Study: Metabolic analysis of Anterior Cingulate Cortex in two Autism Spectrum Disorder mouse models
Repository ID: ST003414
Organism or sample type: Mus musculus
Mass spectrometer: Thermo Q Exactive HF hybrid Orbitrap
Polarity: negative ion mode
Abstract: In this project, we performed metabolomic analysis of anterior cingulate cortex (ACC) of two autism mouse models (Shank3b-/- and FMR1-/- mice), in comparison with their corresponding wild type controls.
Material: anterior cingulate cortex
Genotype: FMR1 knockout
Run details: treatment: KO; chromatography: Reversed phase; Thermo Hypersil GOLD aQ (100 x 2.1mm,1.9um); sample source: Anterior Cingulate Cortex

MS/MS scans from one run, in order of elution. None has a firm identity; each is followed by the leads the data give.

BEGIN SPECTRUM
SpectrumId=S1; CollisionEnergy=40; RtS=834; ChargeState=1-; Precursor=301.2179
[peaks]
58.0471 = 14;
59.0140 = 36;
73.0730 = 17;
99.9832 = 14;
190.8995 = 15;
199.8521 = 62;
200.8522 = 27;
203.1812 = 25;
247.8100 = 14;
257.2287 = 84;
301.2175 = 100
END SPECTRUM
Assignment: Neutral losses: CO2 to 257.2287. A weak lead: FA 20:5, C20H30O2, [M-H]-.

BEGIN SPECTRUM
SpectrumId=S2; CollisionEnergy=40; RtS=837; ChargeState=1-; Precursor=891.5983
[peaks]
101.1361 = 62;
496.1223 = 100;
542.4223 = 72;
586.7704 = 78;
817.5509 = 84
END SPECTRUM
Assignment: Ion formula probably C50H85NO10P-. What was isolated is the M+1 isotope of that ion.

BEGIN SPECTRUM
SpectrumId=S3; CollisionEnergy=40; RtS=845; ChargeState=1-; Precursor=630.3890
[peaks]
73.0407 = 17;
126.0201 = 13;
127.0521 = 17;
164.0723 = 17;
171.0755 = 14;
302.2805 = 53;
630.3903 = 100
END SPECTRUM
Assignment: No confident formula. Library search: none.

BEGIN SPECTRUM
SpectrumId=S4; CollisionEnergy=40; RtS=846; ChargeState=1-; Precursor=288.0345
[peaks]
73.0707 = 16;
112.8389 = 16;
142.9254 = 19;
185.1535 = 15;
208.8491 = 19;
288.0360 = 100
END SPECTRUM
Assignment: Likely inorganic or metal-containing ion. Confidence 0.65.

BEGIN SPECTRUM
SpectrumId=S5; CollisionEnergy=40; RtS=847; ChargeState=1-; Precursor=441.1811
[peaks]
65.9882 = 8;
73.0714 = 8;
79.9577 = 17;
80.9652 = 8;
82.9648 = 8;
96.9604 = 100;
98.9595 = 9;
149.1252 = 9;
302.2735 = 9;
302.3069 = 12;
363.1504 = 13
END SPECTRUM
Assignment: Ranked ion formulas (unconfirmed): C18H33O10S- (score 0.09, explains 50%). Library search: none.

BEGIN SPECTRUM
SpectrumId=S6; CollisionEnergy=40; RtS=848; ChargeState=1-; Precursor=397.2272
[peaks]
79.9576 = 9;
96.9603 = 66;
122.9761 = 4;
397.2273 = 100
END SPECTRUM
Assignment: [M-H]- of C18H38O7S; a weak lead is 2-[2-(2-dodecoxyethoxy)ethoxy]ethyl hydrogen sulfate, CCCCCCCCCCCCOCCOCCOCCOS(=O)(=O)O or something close to it. Confidence 0.59.
Possible structures for C18H38O7S [M-H]- (probability): 2-[2-(2-dodecoxyethoxy)ethoxy]ethyl hydrogen sulfate, CCCCCCCCCCCCOCCOCCOCCOS(=O)(=O)O (0.59) | not listed (0.41)

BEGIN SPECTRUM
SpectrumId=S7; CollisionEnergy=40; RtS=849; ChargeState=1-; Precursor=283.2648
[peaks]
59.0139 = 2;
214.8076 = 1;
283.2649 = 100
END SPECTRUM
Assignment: Ion C18H35O2-, likely [M-H]- of C18H36O2; structure open. A better scan would help confirm this. Confidence 0.72.
Possible structures for C18H36O2 [M-H]- (probability): Palmityl acetate, CCCCCCCCCCCCCCCCOC(C)=O (0.28) | 13-methylpentadecyl acetate, CCC(C)CCCCCCCCCCCCOC(C)=O (0.03) | not listed (0.69)

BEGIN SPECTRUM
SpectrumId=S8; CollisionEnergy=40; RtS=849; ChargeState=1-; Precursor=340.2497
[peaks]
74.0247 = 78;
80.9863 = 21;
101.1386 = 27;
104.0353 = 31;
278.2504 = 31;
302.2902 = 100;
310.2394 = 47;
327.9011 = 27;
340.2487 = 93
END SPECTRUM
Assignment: Neutral losses: CH2O to 310.2394. Ion C19H34NO4-, likely [M-H]- of C19H35NO4; structure open. A better scan would help confirm this. Confidence 0.89.

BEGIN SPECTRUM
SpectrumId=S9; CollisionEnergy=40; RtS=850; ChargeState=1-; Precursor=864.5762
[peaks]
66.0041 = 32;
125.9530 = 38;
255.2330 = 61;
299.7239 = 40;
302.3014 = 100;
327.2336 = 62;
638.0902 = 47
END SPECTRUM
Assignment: Composition C48H83NO10P-; not identified further. A better scan would help confirm this. Some main peaks are unassigned, so the spectrum may be mixed.

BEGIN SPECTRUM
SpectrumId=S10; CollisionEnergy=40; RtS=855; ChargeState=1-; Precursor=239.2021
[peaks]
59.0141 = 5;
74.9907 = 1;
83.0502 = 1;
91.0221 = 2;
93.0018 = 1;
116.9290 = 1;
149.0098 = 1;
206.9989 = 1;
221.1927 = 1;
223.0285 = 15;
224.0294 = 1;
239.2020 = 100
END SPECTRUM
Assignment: Ion C15H27O2-, likely [M-H]- of C15H28O2; structure open.

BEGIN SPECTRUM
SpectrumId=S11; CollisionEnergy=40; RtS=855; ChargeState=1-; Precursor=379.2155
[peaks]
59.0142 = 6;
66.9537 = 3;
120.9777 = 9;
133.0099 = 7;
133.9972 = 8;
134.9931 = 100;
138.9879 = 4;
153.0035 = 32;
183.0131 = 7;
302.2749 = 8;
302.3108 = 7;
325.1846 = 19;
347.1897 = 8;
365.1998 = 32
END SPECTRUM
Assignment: Neutral losses: 3 H2O to 325.1846. No confident formula. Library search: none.

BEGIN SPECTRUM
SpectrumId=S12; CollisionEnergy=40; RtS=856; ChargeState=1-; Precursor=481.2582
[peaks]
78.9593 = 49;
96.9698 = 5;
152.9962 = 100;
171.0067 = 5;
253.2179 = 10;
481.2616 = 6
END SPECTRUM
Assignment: Main product ions: 253.2179 C16H29O2-, 152.9962 C3H6O5P-, 96.9698 H2O4P-, 78.9593 O3P-. Likely the lipid LPG 16:1 (C22H43O9P, [M-H]-). Confidence 0.89.

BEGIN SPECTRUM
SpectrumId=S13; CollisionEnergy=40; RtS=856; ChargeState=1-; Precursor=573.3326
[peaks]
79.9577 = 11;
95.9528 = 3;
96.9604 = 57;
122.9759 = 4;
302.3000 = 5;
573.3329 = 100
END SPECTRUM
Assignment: Assigned ions: 122.9759 C2H3O4S-, 96.9604 HO4S-. Ion C26H53O11S-, likely [M-H]- of C26H54O11S; structure open. Confidence 0.83.
Possible structures for C26H54O11S [M-H]- (probability): CCCCCCCCCCCCOCCOCCOCCOCCOCCOCCOCCOS(=O)(=O)O (0.46) | not listed (0.54)

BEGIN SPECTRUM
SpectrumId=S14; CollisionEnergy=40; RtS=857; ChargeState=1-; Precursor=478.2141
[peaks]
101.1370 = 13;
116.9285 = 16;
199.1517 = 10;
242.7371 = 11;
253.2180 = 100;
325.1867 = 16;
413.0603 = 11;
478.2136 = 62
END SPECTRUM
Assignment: Ranked ion formulas (unconfirmed): C21H38NO7P2- (score 0.18, explains 45%). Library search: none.

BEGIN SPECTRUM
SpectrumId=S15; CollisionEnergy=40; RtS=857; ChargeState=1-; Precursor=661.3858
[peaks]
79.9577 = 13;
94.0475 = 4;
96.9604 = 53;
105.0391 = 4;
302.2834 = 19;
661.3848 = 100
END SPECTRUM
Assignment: Ion C30H61O13S-, likely [M-H]- of C30H62O13S; structure open. A better scan would help confirm this. Confidence 0.80.
Possible structures for C30H62O13S [M-H]- (probability): CCCCCCCCCCCCOCCOCCOCCOCCOCCOCCOCCOCCOCCOS(=O)(=O)O (0.34) | not listed (0.66)

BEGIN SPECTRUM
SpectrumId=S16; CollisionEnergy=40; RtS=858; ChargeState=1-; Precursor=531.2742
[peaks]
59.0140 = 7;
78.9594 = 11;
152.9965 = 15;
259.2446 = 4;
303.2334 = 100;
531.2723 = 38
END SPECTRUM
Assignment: Assigned ions: 303.2334 C20H31O2-, 152.9965 C3H6O5P-, 78.9594 O3P-, 59.0140 C2H3O2-. A weak lead: LPG 20:4, C26H45O9P, [M-H]-. Confidence 0.56.

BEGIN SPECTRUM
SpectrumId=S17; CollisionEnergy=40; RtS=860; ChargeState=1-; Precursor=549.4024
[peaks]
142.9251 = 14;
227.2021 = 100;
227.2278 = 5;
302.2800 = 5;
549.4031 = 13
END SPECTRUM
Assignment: Ranked ion formulas (unconfirmed): C29H57O9- (score 0.36, explains 32%). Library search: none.

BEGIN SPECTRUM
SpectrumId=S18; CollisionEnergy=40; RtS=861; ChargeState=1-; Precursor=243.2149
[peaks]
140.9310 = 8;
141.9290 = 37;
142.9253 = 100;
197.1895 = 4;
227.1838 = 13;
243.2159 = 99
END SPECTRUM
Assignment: Ion formula probably C15H29O2-. What was isolated is the M+2 isotope of that ion. The spectrum may be mixed.

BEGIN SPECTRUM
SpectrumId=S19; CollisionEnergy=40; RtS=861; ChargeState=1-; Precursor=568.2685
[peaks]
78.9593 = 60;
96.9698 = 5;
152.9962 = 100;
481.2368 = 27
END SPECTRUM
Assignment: Likely the lipid LPS 22:6 (C28H44NO9P, [M-H]-). Confidence 0.87.

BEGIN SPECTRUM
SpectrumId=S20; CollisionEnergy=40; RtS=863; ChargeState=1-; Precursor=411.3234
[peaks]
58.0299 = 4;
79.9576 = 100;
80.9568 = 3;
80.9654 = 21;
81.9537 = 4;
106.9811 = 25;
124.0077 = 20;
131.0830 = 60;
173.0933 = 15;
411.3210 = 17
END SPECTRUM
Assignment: Composition C23H43N2O4-; not identified further. A better scan would help confirm this. The spectrum may be mixed.

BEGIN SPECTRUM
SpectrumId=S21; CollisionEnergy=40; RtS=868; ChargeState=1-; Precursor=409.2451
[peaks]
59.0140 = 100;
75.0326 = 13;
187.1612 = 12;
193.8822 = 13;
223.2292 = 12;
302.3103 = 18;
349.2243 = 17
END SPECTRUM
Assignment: Neutral losses: C2H4O2 to 349.2243. Assigned ions: 349.2243 C17H33O7-, 59.0140 C2H3O2-. Ion formula probably C19H37O9-. Confidence 0.72.

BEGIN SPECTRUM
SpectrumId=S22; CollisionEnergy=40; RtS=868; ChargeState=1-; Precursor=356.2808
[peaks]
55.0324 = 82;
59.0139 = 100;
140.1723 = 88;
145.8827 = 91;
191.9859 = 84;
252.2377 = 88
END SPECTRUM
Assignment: Ion formula probably C20H38NO4-. A better scan would help confirm this. Some main peaks are unassigned, so the spectrum may be mixed.

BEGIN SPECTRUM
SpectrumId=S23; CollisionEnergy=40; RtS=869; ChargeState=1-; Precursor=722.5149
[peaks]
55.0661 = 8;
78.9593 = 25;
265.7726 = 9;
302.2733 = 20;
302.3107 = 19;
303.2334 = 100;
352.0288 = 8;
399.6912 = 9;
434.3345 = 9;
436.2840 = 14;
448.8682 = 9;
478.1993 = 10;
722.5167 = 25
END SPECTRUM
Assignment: Ion C41H73NO7P-, likely [M-H]- of C41H74NO7P; structure open. Likely class: Glycerophospholipids. A better scan would help confirm this. Confidence 0.92.

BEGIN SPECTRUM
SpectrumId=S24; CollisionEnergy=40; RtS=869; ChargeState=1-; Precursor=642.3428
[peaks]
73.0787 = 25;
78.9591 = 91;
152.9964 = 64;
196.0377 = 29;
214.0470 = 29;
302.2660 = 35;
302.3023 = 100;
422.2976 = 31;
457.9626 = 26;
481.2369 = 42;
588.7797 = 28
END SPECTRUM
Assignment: Ion formula probably C32H53NO10P-. Confidence 0.70.

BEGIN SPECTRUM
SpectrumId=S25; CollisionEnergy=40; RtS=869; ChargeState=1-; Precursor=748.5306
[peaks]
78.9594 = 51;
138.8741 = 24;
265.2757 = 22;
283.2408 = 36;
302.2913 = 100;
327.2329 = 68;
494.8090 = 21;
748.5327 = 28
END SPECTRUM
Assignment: Composition C43H75NO7P-; not identified further. A better scan would help confirm this.
